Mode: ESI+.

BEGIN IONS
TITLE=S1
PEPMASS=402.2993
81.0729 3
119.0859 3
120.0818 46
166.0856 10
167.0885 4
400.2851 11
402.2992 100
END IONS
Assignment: A weak lead: FA 16:1 amide of phenylalanine, C25H39NO3, [M+H]+. (p = 0.67). Elutes at 8.0 min.
Fragment ions: m/z 119.0859 C9H11+; m/z 120.0818 C8H10N+; m/z 402.2992 precursor

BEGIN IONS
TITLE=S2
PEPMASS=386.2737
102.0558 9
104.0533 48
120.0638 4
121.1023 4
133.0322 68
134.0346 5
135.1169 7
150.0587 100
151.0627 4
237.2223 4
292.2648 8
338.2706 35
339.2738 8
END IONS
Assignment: Likely the lipid FA 16:1 amide of methionine (C21H39NO3S, [M+H]+). (p = 0.79). Elutes at 8.0 min.
Fragment ions: m/z 102.0558 C4H8NO2+; m/z 104.0533 C4H10NS+; m/z 121.1023 C9H13+; m/z 133.0322 C5H9O2S+; m/z 135.1169 C10H15+; m/z 150.0587 C5H12NO2S+; m/z 237.2223 C16H29O+; m/z 292.2648 C19H34NO+; m/z 338.2706 C20H36NO3+

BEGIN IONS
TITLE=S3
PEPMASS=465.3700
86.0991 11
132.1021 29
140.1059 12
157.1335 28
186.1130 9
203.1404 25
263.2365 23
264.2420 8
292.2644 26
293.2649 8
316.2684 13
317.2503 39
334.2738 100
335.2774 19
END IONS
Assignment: Best ion formula, uncertain: C27H49N2O4+. Likely class: Carboxylic acids and derivatives. (p = 0.85). Elutes at 8.1 min.
Fragment ions: m/z 132.1021 C6H14NO2+; m/z 157.1335 C8H17N2O+; m/z 186.1130 C9H16NO3+; m/z 203.1404 C9H19N2O3+; m/z 263.2365 C18H31O+; m/z 292.2644 C19H34NO+; m/z 334.2738 C21H36NO2+

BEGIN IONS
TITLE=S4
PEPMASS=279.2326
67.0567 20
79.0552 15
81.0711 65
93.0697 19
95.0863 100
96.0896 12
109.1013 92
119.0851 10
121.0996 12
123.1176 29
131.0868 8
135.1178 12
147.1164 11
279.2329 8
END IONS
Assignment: Likely the lipid FA 18:3 (C18H30O2, [M+H]+). (p = 0.81). Elutes at 8.2 min.
Fragment ions: m/z 79.0552 C6H7+; m/z 81.0711 C6H9+; m/z 93.0697 C7H9+; m/z 95.0863 C7H11+; m/z 109.1013 C8H13+; m/z 119.0851 C9H11+; m/z 123.1176 C9H15+; m/z 131.0868 C10H11+; m/z 135.1178 C10H15+; m/z 147.1164 C11H15+; m/z 279.2329 precursor

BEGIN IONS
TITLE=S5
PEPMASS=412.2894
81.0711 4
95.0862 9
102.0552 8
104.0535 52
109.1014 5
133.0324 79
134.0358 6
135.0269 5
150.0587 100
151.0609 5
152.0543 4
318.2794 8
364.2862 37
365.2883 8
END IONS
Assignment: A weak lead: FA 18:2 amide of methionine, C23H41NO3S, [M+H]+. (p = 0.60). Elutes at 8.2 min.
Fragment ions: m/z 95.0862 C7H11+; m/z 102.0552 C4H8NO2+; m/z 104.0535 C4H10NS+; m/z 109.1014 C8H13+; m/z 133.0324 C5H9O2S+; m/z 135.0269 C8H7S+; m/z 150.0587 C5H12NO2S+; m/z 318.2794 C21H36NO+; m/z 364.2862 C22H38NO3+

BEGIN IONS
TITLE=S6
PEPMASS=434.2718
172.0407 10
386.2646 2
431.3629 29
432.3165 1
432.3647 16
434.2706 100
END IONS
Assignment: Best ion formula, uncertain: C23H41NNaO3S+. A better scan would help confirm this. Elutes at 8.3 min.

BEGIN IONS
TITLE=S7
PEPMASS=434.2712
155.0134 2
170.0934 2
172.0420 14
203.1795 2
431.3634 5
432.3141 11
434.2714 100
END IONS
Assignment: Best ion formula, uncertain: C23H41NNaO3S+. A better scan would help confirm this. Elutes at 8.3 min.

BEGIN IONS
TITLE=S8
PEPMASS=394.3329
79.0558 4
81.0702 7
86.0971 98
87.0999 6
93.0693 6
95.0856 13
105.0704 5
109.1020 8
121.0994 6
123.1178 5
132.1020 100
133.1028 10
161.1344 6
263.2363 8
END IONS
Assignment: A weak lead: FA 18:2 amide of leucine, C24H43NO3, [M+H]+. (p = 0.64). Elutes at 8.5 min.
Fragment ions: m/z 81.0702 C6H9+; m/z 86.0971 C5H12N+; m/z 93.0693 C7H9+; m/z 95.0856 C7H11+; m/z 105.0704 C8H9+; m/z 109.1020 C8H13+; m/z 123.1178 C9H15+; m/z 132.1020 C6H14NO2+

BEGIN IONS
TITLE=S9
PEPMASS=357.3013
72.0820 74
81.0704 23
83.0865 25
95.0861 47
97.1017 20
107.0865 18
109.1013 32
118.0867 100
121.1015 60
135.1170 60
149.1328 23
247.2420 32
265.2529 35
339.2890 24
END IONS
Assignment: The ion is C21H41O4+. Likely class: Glycerolipids. (p = 1.00). Elutes at 8.6 min.
Fragment ions: m/z 81.0704 C6H9+; m/z 83.0865 C6H11+; m/z 95.0861 C7H11+; m/z 97.1017 C7H13+; m/z 107.0865 C8H11+; m/z 109.1013 C8H13+; m/z 121.1015 C9H13+; m/z 135.1170 C10H15+; m/z 149.1328 C11H17+; m/z 247.2420 C18H31+; m/z 265.2529 C18H33O+; m/z 339.2890 C21H39O3+

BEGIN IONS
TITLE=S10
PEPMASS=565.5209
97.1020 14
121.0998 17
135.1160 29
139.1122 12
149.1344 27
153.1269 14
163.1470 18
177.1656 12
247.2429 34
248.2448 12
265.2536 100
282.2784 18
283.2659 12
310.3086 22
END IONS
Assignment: The ion is C36H69O4+. Likely class: Fatty Acyls. A better scan would help confirm this. (p = 0.98). Elutes at 9.0 min.
Fragment ions: m/z 97.1020 C7H13+; m/z 139.1122 C9H15O+; m/z 153.1269 C10H17O+; m/z 247.2429 C18H31+; m/z 265.2536 C18H33O+

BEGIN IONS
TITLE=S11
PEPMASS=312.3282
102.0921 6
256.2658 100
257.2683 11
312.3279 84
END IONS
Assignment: The ion is C20H42NO+. A better scan would help confirm this. Elutes at 9.3 min.

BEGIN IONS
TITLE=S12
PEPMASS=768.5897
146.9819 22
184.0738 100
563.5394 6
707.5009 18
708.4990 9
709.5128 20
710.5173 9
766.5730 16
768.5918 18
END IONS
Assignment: Best ion formula, uncertain: C44H83NO7P+. Likely class: Glycerophospholipids. A better scan would help confirm this. (p = 0.86). Elutes at 9.9 min.
Fragment ions: m/z 184.0738 C5H15NO4P+; m/z 563.5394 C37H71O3+; m/z 768.5918 precursor

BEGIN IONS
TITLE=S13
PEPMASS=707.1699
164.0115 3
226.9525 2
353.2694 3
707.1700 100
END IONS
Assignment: Likely siloxane background ion. A better scan would help confirm this. (p = 0.93). Elutes at 10.0 min.

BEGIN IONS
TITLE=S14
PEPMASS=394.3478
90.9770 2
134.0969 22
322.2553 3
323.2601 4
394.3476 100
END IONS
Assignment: Tentatively DODPA, CC(C)(C)CC(C)(C)c1ccc(Nc2ccc(C(C)(C)CC(C)(C)C)cc2)cc1 or a related isomer (C28H43N, [M+H]+). Likely class: Benzene and substituted derivatives. (p = 0.59). Elutes at 10.4 min.
Fragment ions: m/z 134.0969 C9H12N+; m/z 322.2553 C23H32N+; m/z 323.2601 C23H33N+•; m/z 394.3476 precursor
Candidates for C28H43N [M+H]+, with the chance of each: DODPA, CC(C)(C)CC(C)(C)c1ccc(Nc2ccc(C(C)(C)CC(C)(C)C)cc2)cc1 (47%); CCCCCC(C)(C)c1ccc(Nc2ccc(C(C)(C)CCCCC)cc2)cc1 (16%); CCC(C)(C)C(C)(C)c1ccc(Nc2ccc(C(C)(C)C(C)(C)CC)cc2)cc1 (7%); CC(C)CCC(C)(C)c1ccc(Nc2ccc(C(C)(C)CC(C)(C)C)cc2)cc1 (3%); something else (27%)

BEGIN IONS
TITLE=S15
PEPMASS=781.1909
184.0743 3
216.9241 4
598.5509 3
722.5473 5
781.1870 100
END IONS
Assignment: Likely siloxane background ion. A better scan would help confirm this. (p = 0.93). Elutes at 10.5 min.

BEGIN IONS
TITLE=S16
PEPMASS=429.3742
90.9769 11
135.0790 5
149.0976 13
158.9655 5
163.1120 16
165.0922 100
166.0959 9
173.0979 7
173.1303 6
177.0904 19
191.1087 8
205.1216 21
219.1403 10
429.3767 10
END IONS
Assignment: The ion is C29H49O2+. Likely class: Prenol lipids. A better scan would help confirm this. (p = 0.94). Elutes at 10.6 min.
Fragment ions: m/z 163.1120 C11H15O+; m/z 165.0922 C10H13O2+; m/z 429.3767 precursor
Candidates for C29H48O2 [M+H]+, with the chance of each: C=C(C)CCCC(C)CCCC(C)CCCC1(C)CCc2c(C)c(O)c(C)c(C)c2O1 (30%); C=C(C)C(CCC(C)CCCC(C)C)CCC1(C)CCc2c(C)c(O)c(C)c(C)c2O1 (3%); something else (67%)

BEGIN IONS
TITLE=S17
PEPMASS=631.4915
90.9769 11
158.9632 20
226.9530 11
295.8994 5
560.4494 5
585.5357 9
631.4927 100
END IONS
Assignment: The ion is C37H68NaO6+. A better scan would help confirm this. Elutes at 10.9 min.

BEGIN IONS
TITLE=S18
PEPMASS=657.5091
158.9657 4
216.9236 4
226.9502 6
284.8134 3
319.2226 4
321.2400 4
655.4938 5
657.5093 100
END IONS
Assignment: Likely inorganic or metal-containing ion. (p = 0.80). Elutes at 10.9 min.

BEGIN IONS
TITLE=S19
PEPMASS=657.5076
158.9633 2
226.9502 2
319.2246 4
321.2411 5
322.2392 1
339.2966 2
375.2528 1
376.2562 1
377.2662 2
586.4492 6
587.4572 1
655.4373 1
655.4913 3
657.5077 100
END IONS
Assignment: The ion is C39H70NaO6+. A better scan would help confirm this. Elutes at 11.0 min.

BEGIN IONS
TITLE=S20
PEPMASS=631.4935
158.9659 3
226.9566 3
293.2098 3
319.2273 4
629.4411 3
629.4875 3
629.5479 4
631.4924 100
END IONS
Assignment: The ion is C37H68NaO6+. A better scan would help confirm this. Elutes at 11.0 min.

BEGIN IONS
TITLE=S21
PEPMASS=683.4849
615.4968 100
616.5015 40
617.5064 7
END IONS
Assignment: Ranked ion formulas (unconfirmed): C39H72O5PS+ (95% of fragment height). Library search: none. Elutes at 11.9 min.

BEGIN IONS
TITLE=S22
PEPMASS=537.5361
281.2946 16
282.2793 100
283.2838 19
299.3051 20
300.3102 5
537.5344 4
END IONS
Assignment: Tentatively N-[2-(hexadecanoylamino)ethyl]hexadecanamide, CCCCCCCCCCCCCCCC(=O)NCCNC(=O)CCCCCCCCCCCCCCC or a related isomer (C34H68N2O2, [M+H]+). Likely class: Fatty Acyls. (p = 0.68). Elutes at 11.9 min.
Fragment ions: m/z 281.2946 C18H37N2+; m/z 282.2793 C18H36NO+; m/z 299.3051 C18H39N2O+; m/z 537.5344 precursor
Candidates for C34H68N2O2 [M+H]+, with the chance of each: N-[2-(hexadecanoylamino)ethyl]hexadecanamide, CCCCCCCCCCCCCCCC(=O)NCCNC(=O)CCCCCCCCCCCCCCC (68%); something else (32%)

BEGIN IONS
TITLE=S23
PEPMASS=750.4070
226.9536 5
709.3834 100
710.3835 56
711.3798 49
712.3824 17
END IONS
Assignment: Ranked ion formulas (unconfirmed): C37H61NNaO13+ (83% of fragment height). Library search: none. Elutes at 12.9 min.

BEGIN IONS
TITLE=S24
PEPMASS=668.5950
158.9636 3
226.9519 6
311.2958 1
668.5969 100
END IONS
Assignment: The ion is C42H79NNaO3+. This ion alone may not settle the call. Elutes at 13.0 min.

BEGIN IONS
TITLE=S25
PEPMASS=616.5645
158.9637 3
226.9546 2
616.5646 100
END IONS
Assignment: Likely inorganic or metal-containing ion. A better scan would help confirm this. (p = 0.78). Elutes at 13.0 min.

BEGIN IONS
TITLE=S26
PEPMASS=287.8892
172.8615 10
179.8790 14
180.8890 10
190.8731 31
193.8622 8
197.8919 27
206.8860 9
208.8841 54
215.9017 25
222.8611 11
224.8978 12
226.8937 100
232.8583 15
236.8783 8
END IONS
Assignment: Likely inorganic or metal-containing ion. (p = 0.80). Elutes at 13.3 min.

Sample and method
Source given for the study: food metagenome
Instrument: maXis
Material: ground meat
Method: C18 RP-UHPLC, positive ESI, maXis Impact
Strain: Empire brand, raised without antibiotics
Extract: ethanol-water (19:1)
Title: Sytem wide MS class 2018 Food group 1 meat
